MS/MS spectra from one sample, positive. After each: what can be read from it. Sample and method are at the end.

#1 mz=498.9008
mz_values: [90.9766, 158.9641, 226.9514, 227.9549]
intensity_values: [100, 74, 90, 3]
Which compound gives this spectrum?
Likely salt cluster ion: C7H3O10F6Na6+. Estimated probability 0.96. Retention 8.3 min.

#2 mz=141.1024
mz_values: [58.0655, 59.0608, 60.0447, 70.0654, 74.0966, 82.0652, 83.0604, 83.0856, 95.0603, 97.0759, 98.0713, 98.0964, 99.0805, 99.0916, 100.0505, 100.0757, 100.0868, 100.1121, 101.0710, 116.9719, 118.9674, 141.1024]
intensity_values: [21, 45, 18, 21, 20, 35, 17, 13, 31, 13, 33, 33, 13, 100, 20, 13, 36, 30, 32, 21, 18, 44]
annotation: ["C3H8N+ (C4H5NO lost)", "C2H7N2+ (C5H6O lost)", "C2H6NO+ (C5H7N lost)", "C4H8N+ (C3H5NO lost)", "C4H12N+ (C3HNO lost)", "C5H8N+ (C2H5NO lost)", "C4H7N2+ (C3H6O lost)", "C6H11+ (CH2N2O lost)", "C5H7N2+ (C2H6O lost)", "C5H9N2+ (C2H4O lost)", null, "C6H12N+ (HNCO lost)", "C6H11O+ (CH2N2 lost)", "C5H11N2+ (C2H2O lost)", null, "C5H10NO+ (C2H3N lost)", null, null, "C4H9N2O+ (C3H4 lost)", null, null, "C7H13N2O+ precursor"]
Best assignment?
Likely formula C7H12N2O ([M+H]+, ion C7H13N2O+). Estimated probability 0.83. Retention 8.2 min.

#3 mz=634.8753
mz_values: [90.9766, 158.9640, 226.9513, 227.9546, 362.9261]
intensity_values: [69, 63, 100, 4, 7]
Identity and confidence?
Reads as inorganic or metal-containing ion. Estimated probability 0.80. Retention 8.2 min.

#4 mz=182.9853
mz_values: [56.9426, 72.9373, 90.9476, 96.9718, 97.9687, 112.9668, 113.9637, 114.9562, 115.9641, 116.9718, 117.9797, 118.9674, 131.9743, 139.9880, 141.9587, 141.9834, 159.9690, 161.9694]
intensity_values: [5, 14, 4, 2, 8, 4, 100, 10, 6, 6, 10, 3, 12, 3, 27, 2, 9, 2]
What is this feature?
Reads as inorganic or metal-containing ion. Estimated probability 0.80. Retention 8.3 min.

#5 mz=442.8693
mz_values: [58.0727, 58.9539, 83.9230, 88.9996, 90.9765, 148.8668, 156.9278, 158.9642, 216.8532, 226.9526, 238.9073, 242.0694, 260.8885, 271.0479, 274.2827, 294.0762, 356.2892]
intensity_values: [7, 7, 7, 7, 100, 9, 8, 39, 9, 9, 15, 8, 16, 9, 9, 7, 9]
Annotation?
Reads as inorganic or metal-containing ion. Estimated probability 0.80. Retention 8.3 min.

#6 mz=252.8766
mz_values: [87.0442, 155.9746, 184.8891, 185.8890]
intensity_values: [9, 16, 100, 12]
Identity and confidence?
Reads as inorganic or metal-containing ion. A better scan would help confirm this. Estimated probability 0.78. Retention 8.3 min.

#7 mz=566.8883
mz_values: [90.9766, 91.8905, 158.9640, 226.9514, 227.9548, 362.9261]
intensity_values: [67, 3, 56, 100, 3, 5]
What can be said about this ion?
Reads as inorganic or metal-containing ion. Estimated probability 0.80. Retention 8.3 min.

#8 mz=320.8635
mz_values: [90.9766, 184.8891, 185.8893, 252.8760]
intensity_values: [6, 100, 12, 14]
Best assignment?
Reads as inorganic or metal-containing ion. Estimated probability 0.80. Retention 8.3 min.

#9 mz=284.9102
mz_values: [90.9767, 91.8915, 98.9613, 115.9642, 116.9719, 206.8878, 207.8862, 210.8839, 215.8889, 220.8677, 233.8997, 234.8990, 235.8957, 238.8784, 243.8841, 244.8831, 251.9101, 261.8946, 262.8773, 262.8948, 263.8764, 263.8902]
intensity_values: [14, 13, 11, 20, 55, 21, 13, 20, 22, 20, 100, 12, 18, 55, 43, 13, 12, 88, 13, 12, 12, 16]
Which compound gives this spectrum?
Reads as inorganic or metal-containing ion. Estimated probability 0.80. Retention 8.3 min.

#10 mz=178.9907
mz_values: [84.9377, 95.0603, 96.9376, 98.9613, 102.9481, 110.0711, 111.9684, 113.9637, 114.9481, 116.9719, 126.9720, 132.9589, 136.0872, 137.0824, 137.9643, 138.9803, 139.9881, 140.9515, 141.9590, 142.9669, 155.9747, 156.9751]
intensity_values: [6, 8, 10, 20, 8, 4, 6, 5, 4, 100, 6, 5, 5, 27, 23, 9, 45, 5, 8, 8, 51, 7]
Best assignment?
Reads as inorganic or metal-containing ion. A better scan would help confirm this. Estimated probability 0.78. Retention 8.3 min.

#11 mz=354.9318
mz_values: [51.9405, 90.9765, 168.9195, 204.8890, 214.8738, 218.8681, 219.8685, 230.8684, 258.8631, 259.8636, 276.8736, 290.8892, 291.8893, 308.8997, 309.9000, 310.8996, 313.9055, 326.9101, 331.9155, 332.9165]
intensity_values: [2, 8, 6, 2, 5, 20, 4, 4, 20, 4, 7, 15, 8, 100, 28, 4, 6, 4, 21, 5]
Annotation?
Reads as inorganic or metal-containing ion. Estimated probability 0.80. Retention 8.3 min.

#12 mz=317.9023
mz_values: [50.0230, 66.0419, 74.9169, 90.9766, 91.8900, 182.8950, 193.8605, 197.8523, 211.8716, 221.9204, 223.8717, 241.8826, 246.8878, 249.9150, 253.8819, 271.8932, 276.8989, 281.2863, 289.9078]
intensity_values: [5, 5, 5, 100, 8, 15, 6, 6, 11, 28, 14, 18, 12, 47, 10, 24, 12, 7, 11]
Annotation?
Reads as inorganic or metal-containing ion. Estimated probability 0.80. Retention 8.3 min.

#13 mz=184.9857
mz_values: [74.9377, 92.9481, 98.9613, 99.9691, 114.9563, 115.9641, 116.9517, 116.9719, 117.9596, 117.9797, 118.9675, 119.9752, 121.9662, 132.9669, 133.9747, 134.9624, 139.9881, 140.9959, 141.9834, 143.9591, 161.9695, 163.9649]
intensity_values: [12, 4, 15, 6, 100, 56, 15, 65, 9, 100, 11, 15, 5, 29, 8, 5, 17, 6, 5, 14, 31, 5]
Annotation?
Reads as inorganic or metal-containing ion. Estimated probability 0.80. Retention 8.3 min.

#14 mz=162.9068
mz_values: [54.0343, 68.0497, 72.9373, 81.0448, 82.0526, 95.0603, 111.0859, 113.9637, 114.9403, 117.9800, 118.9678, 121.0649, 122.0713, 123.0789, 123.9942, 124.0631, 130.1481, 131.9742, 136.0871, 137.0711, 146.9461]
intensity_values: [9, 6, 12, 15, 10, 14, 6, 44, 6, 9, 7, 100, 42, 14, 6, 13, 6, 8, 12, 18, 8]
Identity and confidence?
No confident formula. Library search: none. Retention 8.3 min.

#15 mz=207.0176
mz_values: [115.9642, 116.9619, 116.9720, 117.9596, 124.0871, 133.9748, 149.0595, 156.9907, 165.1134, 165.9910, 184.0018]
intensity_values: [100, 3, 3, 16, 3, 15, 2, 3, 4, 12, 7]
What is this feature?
Reads as inorganic or metal-containing ion. Estimated probability 0.80. Retention 8.3 min.

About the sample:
Instrument: Q Exactive
Study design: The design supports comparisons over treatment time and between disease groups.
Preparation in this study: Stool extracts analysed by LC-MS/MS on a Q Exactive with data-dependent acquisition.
Run type: pooled QC
Title: Untargeted Metabolomics Samples UCSD
